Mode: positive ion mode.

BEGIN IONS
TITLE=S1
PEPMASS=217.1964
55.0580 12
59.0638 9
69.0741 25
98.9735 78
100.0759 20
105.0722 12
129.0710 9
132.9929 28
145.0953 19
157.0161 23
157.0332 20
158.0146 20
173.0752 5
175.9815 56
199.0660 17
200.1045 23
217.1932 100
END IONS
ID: Best ion formula, uncertain: C16H25+. This scan alone may not settle the call. Observed at 4.7 min.

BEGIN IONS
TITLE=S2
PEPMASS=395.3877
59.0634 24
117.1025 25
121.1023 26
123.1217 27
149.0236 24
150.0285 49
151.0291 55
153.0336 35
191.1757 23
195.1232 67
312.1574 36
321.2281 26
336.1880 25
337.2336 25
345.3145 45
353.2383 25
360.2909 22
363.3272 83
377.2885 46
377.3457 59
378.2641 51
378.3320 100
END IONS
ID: Small ions: 117.1025 C5H13N2O+. Observed at 3.8 min.

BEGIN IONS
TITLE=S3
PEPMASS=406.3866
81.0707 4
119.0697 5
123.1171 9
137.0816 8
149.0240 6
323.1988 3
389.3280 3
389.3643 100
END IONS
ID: Small ions: 123.1171 C9H15+, 119.0697 C5H11O3+. Observed at 4.4 min.

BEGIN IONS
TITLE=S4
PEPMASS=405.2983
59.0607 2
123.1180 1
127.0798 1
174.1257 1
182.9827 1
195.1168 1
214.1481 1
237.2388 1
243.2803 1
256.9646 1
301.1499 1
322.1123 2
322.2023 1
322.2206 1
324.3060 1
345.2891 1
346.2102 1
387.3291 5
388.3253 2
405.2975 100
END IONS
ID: Best ion formula, uncertain: C23H42NaO4+. Another ion of the same compound would help confirm this. Observed at 3.1 min.

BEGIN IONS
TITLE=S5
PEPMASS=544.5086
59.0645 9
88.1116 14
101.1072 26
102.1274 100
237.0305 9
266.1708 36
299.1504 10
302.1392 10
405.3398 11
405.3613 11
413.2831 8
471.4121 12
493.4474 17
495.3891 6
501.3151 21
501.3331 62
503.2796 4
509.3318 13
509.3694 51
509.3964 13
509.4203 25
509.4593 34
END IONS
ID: Small ions: 102.1274 C6H16N+, 101.1072 C5H13N2+, 88.1116 C5H14N+. Observed at 4.7 min.

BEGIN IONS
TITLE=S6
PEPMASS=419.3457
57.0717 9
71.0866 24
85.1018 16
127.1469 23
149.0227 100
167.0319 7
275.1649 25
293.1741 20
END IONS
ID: Small ions: 85.1018 C6H13+, 71.0866 C5H11+. Observed at 4.7 min.

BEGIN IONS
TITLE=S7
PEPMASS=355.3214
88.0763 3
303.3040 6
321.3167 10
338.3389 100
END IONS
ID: Best ion formula, uncertain: C22H43O3+. Some main peaks are unassigned, so the spectrum may be mixed. Observed at 3.9 min.

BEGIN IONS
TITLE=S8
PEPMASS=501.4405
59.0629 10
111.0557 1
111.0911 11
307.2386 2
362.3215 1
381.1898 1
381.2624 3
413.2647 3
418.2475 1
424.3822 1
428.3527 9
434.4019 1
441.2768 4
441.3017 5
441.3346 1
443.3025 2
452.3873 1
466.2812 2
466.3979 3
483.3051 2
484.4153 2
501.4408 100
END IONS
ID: Losses from the precursor: NH3 to 484.4153. Small ions: 111.0911 C6H11N2+, 111.0557 C5H7N2O+. Observed at 4.2 min.

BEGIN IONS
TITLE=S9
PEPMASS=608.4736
149.0250 5
205.0845 5 C12H13O3+
279.1582 3 C16H23O4+
309.2794 66 C20H37O2+
313.1427 19
326.3068 8 C20H40NO2+
329.3240 3
330.1622 3
467.3687 5
591.3502 3
591.4523 23
608.4740 100 C32H66NO9+ (precursor)
END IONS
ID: C32H66NO9+; most likely C32H62O9 as [M+NH4]+. No structure assigned. This scan alone may not settle the call. Estimated probability 0.91. Observed at 3.0 min.
Candidates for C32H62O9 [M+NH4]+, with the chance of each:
- CCCCCCCCC=CCCCCCCCC(=O)OCCOCCOCCOCCOCCOCCOCCO (in silico): 0.15
- other: 0.85

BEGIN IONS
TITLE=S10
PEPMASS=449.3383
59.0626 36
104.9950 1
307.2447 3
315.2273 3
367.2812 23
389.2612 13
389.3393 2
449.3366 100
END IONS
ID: Best ion formula, uncertain: C26H45N2O4+. Another ion of the same compound would help confirm this. Observed at 3.2 min.

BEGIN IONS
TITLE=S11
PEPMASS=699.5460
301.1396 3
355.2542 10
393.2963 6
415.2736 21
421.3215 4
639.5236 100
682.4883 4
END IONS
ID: Candidate ion formulas, none certain: C39H76N2O6P+ (score 0.09, explains 79%). Losses from the precursor: C2H4O2 to 639.5236. Observed at 3.3 min.

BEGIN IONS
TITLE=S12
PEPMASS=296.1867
121.0276 4
149.0233 100 C8H5O3+
205.0853 16
279.1592 18 C16H23O4+
END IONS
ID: Likely Dibutyl phthalate, CCCCOC(=O)c1ccccc1C(=O)OCCCC or a close isomer (C16H22O4, [M+NH4]+). Estimated probability 0.90. Observed at 2.7 min.
Candidates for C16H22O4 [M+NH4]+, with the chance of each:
- Dibutyl phthalate, CCCCOC(=O)c1ccccc1C(=O)OCCCC: 0.45
- Diisobutyl phthalate, CC(C)COC(=O)c1ccccc1C(=O)OCC(C)C: 0.03
- other: 0.52

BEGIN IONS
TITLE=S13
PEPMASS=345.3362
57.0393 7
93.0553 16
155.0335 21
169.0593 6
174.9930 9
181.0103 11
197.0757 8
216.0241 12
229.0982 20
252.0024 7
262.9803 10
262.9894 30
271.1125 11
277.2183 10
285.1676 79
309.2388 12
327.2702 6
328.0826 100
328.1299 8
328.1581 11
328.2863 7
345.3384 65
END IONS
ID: Best ion formula, uncertain: C21H45O3+. Some main peaks are unassigned, so the spectrum may be mixed. Observed at 4.3 min.

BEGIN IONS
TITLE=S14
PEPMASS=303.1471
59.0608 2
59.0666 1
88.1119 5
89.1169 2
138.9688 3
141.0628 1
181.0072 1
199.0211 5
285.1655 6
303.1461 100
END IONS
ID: Small ions: 88.1119 C5H14N+, 59.0608 C2H7N2+. Observed at 3.1 min.

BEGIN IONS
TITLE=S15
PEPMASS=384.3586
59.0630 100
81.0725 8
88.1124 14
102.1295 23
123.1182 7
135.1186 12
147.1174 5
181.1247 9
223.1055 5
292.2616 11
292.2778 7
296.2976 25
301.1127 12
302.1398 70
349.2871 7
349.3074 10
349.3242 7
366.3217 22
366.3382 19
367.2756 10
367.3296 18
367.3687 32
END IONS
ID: Small ions: 147.1174 C11H15+, 88.1124 C5H14N+. Observed at 3.0 min.

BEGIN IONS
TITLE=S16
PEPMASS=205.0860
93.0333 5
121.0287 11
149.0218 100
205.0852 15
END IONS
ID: The ion is C12H13O3+. Some main peaks are unassigned, so the spectrum may be mixed. Observed at 4.6 min.

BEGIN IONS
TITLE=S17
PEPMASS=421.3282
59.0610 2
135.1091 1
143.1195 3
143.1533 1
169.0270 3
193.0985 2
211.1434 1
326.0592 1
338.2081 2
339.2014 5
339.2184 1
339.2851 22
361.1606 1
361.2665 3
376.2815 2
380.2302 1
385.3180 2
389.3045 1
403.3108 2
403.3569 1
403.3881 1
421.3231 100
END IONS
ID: Small ions: 143.1533 C8H19N2+, 59.0610 C2H7N2+. Observed at 3.3 min.

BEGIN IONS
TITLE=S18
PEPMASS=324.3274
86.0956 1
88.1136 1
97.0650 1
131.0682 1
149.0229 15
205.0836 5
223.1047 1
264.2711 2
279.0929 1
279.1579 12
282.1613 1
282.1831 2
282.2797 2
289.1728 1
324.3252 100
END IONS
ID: Losses from the precursor: C3H6 to 282.2797. Small ions: 86.0956 C5H12N+. Observed at 4.5 min.

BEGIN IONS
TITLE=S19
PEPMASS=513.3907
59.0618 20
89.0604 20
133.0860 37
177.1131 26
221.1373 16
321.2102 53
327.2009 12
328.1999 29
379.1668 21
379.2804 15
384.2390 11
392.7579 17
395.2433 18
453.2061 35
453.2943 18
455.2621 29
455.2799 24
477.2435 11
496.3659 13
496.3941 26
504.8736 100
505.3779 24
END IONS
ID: Losses from the precursor: NH3 to 496.3659. Small ions: 89.0604 C4H9O2+. Possible markers: 89.0604 (polyethylene glycol unit). Observed at 2.9 min.

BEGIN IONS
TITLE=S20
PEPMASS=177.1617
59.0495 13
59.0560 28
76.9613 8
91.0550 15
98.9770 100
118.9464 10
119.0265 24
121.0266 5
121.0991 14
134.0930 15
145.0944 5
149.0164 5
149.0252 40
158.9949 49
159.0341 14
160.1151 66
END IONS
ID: Losses from the precursor: C4H8 to 121.0991. Small ions: 59.0495 C3H7O+. Observed at 4.7 min.

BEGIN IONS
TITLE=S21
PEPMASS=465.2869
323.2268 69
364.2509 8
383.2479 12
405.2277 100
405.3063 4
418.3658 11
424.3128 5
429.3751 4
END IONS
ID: Candidate ion formulas, none certain: C25H42N2O4P+ (score 0.15, explains 54%). Observed at 3.2 min.

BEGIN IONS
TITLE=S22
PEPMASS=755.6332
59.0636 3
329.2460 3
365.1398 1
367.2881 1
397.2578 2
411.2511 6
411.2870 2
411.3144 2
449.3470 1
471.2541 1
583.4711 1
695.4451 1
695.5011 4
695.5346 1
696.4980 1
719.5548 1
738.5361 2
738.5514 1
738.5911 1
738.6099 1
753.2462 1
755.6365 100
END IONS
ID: Losses from the precursor: NH3 to 738.6099. Observed at 3.2 min.

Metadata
Organism: Mus musculus
Genotype: RAGE knockout
Treatment: palmitate + oleate
Method: QTOF positive mode
Material: macrophages
Title: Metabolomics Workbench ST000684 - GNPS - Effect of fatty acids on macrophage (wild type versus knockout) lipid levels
